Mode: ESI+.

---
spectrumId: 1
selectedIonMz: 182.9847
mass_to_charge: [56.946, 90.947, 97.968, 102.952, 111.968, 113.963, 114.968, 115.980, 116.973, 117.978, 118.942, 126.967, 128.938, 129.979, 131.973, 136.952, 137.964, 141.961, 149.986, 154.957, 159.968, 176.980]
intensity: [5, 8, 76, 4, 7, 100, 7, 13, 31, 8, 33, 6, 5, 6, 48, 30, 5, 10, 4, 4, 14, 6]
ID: Likely inorganic or metal-containing ion. Estimated probability 0.80. RT 804 s.

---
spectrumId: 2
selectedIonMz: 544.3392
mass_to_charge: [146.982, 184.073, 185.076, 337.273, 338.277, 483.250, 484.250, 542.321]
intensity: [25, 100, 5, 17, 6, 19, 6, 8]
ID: Probably LPC 20:4, C28H50NO7P, as [M+H]+. Estimated probability 0.71. RT 792 s.
Assigned peaks: 337.273: C21H37O3+; 184.073: C5H15NO4P+

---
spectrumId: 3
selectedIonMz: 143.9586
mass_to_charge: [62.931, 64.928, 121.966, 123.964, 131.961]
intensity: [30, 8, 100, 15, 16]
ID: Likely inorganic or metal-containing ion. Estimated probability 0.80. RT 713 s.

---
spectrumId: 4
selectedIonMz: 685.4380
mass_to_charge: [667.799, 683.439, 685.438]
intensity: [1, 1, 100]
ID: Ion formula C42H63NaO4P+; adduct and structure open. Another ion of the same compound would help confirm this. RT 707 s.

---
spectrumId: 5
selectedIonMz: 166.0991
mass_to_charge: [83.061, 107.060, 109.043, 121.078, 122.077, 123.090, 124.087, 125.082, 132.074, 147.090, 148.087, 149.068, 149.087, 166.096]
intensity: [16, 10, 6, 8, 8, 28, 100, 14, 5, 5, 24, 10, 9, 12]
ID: Tentative composition C8H12N3O+. A better scan would help confirm this. Estimated probability 0.62. RT 788 s.
Assigned peaks: 166.096: precursor; 148.087: C8H10N3+; 124.087: C6H10N3+; 107.060: C6H7N2+; 83.061: C4H7N2+

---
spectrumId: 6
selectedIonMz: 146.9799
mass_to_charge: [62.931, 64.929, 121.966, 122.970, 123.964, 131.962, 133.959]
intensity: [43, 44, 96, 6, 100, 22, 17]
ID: Likely inorganic or metal-containing ion. Estimated probability 0.80. RT 788 s.

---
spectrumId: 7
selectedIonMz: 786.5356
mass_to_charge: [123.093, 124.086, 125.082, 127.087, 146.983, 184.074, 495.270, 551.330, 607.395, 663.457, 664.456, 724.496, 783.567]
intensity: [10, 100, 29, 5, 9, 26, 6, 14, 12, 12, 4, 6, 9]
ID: Tentative composition C42H77NO10P+. A better scan would help confirm this. RT 710 s.

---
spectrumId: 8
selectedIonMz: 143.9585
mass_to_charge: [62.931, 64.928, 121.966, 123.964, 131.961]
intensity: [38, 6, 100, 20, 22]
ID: Likely inorganic or metal-containing ion. Estimated probability 0.80. RT 751 s.

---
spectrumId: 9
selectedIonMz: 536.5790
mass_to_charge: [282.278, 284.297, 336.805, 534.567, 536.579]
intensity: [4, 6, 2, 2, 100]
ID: Tentative composition C36H74NO+. A better scan would help confirm this. RT 694 s.

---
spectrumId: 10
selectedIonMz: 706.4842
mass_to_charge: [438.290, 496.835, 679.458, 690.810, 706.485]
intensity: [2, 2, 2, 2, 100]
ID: Tentative composition C40H69NO7P+. A better scan would help confirm this. RT 738 s.

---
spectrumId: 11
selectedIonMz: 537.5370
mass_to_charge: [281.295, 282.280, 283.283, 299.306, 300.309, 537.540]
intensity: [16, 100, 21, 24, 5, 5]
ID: Tentatively N-[2-(hexadecanoylamino)ethyl]hexadecanamide, CCCCCCCCCCCCCCCC(=O)NCCNC(=O)CCCCCCCCCCCCCCC or a related isomer (C34H68N2O2, [M+H]+). Estimated probability 0.68. RT 718 s.
Structure candidates for C34H68N2O2 [M+H]+, most likely first: N-[2-(hexadecanoylamino)ethyl]hexadecanamide, CCCCCCCCCCCCCCCC(=O)NCCNC(=O)CCCCCCCCCCCCCCC, p=68%; none of these, p=32%
Assigned peaks: 537.540: precursor; 299.306: C18H39N2O+; 282.280: C18H36NO+; 281.295: C18H37N2+

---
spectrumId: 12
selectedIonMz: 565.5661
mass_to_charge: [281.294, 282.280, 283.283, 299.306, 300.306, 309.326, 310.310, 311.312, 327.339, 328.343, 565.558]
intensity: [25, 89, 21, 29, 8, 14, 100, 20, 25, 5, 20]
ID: Tentatively N-[2-(hexadecanoylamino)ethyl]octadecanamide, CCCCCCCCCCCCCCCCCC(=O)NCCNC(=O)CCCCCCCCCCCCCCC or a related isomer (C36H72N2O2, [M+H]+). Estimated probability 0.55. RT 786 s.
Structure candidates for C36H72N2O2 [M+H]+, most likely first: N-[2-(hexadecanoylamino)ethyl]octadecanamide, CCCCCCCCCCCCCCCCCC(=O)NCCNC(=O)CCCCCCCCCCCCCCC, p=55%; none of these, p=45%
Assigned peaks: 327.339: C20H43N2O+; 310.310: C20H40NO+; 309.326: C20H41N2+; 299.306: C18H39N2O+; 282.280: C18H36NO+; 281.294: C18H37N2+

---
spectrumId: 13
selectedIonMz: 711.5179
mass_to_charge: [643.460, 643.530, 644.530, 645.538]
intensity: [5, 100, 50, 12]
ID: Tentative composition C42H72NaO7+. Another ion of the same compound would help confirm this. Estimated probability 0.62. RT 762 s.

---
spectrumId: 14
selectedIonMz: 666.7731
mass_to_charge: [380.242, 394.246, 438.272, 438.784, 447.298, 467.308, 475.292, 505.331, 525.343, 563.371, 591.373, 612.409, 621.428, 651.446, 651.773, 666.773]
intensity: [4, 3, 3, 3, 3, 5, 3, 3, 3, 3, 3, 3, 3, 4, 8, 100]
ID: Likely inorganic or metal-containing ion. A better scan would help confirm this. Estimated probability 0.69. RT 703 s.

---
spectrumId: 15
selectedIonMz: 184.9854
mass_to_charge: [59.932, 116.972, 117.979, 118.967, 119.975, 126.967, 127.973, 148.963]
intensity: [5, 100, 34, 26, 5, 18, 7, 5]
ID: Likely inorganic or metal-containing ion. Estimated probability 0.80. RT 692 s.

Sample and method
Source given for the study: food metagenome
Mass spectrometer: maXis
Material: food and beverage
Method: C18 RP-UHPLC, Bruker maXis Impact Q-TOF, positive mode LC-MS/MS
Extract: ethanol
Project: Global Foodomics dataset 3500
